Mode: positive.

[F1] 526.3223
84.0446 : 435 C4H6NO+; 96.0447 : 494 C5H6NO+; 126.0551 : 999 C6H8NO2+; 144.0655 : 118 C6H10NO3+; 215.1796 : 195 C16H23+; 358.2391 : 132; 376.2487 : 189 C22H34NO4+ (C2H14O7 lost); 472.2898 : 225 C24H42NO8+ (3 H2O lost); 490.3007 : 440 C24H44NO9+ (2 H2O lost); 508.3115 : 660 C24H46NO10+ (H2O lost)
Assignment: Best ion formula, uncertain: C24H48NO11+. Retention 180 s.

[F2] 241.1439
97.0651 : 112 C6H9O+ (C7H12O3 lost); 109.0651 : 93 C7H9O+ (C6H12O3 lost); 119.0855 : 100 C9H11+ (C4H10O4 lost); 121.1013 : 292 C9H13+ (C4H8O4 lost); 123.0805 : 315 C8H11O+ (C5H10O3 lost); 126.0914 : 999; 159.1169 : 105 C12H15+ (CH6O4 lost); 163.1116 : 126 C11H15O+ (C2H6O3 lost); 183.1014 : 363 C10H15O3+ (C3H6O lost); 223.1082 : 379
Assignment: C13H21O4+; most likely C13H20O4 as [M+H]+. No structure assigned. Retention 187 s.

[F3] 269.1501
83.0857 : 46 C6H11+ (C7H10N2O4 lost); 84.0809 : 94 C5H10N+ (C8H11NO4 lost); 113.0712 : 137 C5H9N2O+ (C8H12O3 lost); 126.0914 : 49 C7H12NO+ (C6H9NO3 lost); 138.0787 : 51 C7H10N2O+•; 181.0857 : 68 C10H13O3+ (C3H8N2O lost); 181.1336 : 81 C10H17N2O+ (C3H4O3 lost); 223.1448 : 90 C12H19N2O2+ (CH2O2 lost); 251.1404 : 104; 269.1501 : 999 precursor
Assignment: C13H21N2O4+; most likely C13H20N2O4 as [M+H]+. No structure assigned. Retention 195 s.

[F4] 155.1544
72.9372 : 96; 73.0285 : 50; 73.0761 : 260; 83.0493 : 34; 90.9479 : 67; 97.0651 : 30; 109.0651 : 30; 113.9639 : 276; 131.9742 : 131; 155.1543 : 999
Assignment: C9H19N2+; most likely C9H18N2 as [M+H]+. No structure assigned. Retention 169 s.

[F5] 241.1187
103.0393 : 99 C4H7O3+ (C7H10N2O lost); 119.0857 : 117 C9H11+ (C2H6N2O4 lost); 121.1013 : 394 C9H13+ (C2H4N2O4 lost); 123.0805 : 422 C8H11O+ (C3H6N2O3 lost); 126.0914 : 999 C7H12NO+ (C4H5NO3 lost); 139.1116 : 144 C9H15O+ (C2H2N2O3 lost); 159.1168 : 99; 163.1116 : 162; 183.1014 : 531 C10H15O3+ (CH2N2O lost); 223.1087 : 380 C11H15N2O3+ (H2O lost)
Assignment: Tentatively O=C(O)C=CC(=O)NCCCN1CCCC1=O or a related isomer (C11H16N2O4, [M+H]+). Retention 186 s.
Chance of each structure for C11H16N2O4 [M+H]+: O=C(O)C=CC(=O)NCCCN1CCCC1=O (39%); other (61%)

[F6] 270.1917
59.0494 : 747 C3H7O+; 89.0599 : 730 C4H9O2+ (C7H19NO4 lost); 103.0757 : 999 C5H11O2+ (C6H17NO4 lost); 132.0441 : 62; 133.0858 : 478 C6H13O3+ (C5H15NO3 lost); 147.1017 : 280 C7H15O3+ (C4H13NO3 lost); 177.1125 : 101 C8H17O4+ (C3H11NO2 lost); 192.0655 : 48; 252.1244 : 50; 253.1648 : 919 C11H25O6+ (NH3 lost)
Assignment: [M+NH4]+ of C11H24O6; best candidate, uncertain: 2,5,8,11,14-Pentaoxahexadecan-16-ol, COCCOCCOCCOCCOCCO. Retention 187 s.
Chance of each structure for C11H24O6 [M+NH4]+: 2,5,8,11,14-Pentaoxahexadecan-16-ol, COCCOCCOCCOCCOCCO (62%); other (38%)

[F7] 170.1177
55.0545 : 37; 98.0604 : 115 C5H8NO+ (C4H8O lost); 110.0604 : 999 C6H8NO+ (C3H8O lost); 124.0757 : 112 C7H10NO+ (C2H6O lost); 124.1121 : 49 C8H14N+ (CH2O2 lost); 128.9508 : 402; 142.1226 : 39; 146.9614 : 325; 152.1070 : 981 C9H14NO+ (H2O lost); 170.1174 : 732 precursor
Assignment: C9H16NO2+; most likely C9H15NO2 as [M+H]+. No structure assigned. Retention 184 s.

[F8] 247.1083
87.0443 : 91 C4H7O2+ (C9H8N2O lost); 103.0393 : 92 C4H7O3+ (C9H8N2 lost); 109.0650 : 97 C7H9O+ (C6H6N2O2 lost); 123.0806 : 75 C8H11O+ (C5H4N2O2 lost); 127.0754 : 65 C7H11O2+ (C6H4N2O lost); 135.0804 : 205 C9H11O+ (C4H4N2O2 lost); 169.0860 : 226 C9H13O3+ (C4H2N2 lost); 185.0628 : 103; 188.0943 : 76 C11H12N2O+•; 247.1080 : 999 precursor
Assignment: Best ion formula, uncertain: C13H15N2O3+. Retention 177 s.

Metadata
Study organism: Cyanobacteria
Acquired on: Q Exactive
Study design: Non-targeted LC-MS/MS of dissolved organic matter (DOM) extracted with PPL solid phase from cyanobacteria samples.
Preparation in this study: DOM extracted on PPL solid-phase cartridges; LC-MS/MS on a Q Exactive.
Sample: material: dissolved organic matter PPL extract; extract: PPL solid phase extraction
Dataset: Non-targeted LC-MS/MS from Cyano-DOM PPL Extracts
